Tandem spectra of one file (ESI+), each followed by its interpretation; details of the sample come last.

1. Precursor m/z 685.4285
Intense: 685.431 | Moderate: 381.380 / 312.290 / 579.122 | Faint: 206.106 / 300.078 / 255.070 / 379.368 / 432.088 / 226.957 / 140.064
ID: Ion formula probably C42H63NaO4P+. This ion alone may not settle the call. It comes off at 4.0 min.

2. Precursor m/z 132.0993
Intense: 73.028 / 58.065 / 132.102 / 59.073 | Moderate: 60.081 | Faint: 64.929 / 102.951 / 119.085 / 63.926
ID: C6H14NO2+; most likely C6H13NO2 as [M+H]+. No structure assigned. It comes off at 4.0 min.
Annotated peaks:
- 58.065 C3H8N+
- 60.081 C3H10N+
- 73.028 C3H5O2+
- 132.102 C6H14NO2+ (precursor)
Chance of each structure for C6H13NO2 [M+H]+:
- Alanine betaine, CC(C(=O)[O-])[N+](C)(C)C 0.11
- not listed 0.89

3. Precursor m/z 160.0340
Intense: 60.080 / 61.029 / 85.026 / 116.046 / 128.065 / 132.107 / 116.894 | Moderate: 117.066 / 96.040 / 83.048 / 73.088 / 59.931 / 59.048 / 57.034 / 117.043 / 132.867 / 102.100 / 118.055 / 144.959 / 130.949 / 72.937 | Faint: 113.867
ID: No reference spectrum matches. No confident formula. It comes off at 4.0 min.

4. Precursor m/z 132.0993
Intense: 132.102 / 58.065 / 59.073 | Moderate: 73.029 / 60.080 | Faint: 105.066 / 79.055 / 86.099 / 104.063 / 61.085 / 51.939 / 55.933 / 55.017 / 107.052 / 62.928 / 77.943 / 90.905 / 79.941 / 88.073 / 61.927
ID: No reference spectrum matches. No confident formula. Fragments with one fitting formula: 60.080 C3H10N+, 58.065 C3H8N+. It comes off at 4.1 min.

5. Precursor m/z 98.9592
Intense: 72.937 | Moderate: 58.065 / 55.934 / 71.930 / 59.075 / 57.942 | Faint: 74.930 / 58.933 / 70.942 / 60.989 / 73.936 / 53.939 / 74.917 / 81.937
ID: Reads as inorganic or metal-containing ion. It comes off at 4.1 min.

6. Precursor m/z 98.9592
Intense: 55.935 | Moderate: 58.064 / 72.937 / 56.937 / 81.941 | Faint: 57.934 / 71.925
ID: Reads as inorganic or metal-containing ion. It comes off at 4.1 min.

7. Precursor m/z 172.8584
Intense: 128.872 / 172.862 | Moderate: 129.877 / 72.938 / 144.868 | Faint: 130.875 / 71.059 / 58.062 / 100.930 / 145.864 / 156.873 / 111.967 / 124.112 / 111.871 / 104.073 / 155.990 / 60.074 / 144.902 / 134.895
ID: Reads as inorganic or metal-containing ion. It comes off at 4.1 min.

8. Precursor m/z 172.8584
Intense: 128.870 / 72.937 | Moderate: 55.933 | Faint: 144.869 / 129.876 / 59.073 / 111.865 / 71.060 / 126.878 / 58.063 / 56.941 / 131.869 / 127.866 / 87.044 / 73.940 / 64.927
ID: Reads as inorganic or metal-containing ion. It comes off at 4.1 min.

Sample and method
Source: Antarctic bacteria
MS platform: Agilent QTOF
Treatment: sodium nitroprusside (SNP)
Project: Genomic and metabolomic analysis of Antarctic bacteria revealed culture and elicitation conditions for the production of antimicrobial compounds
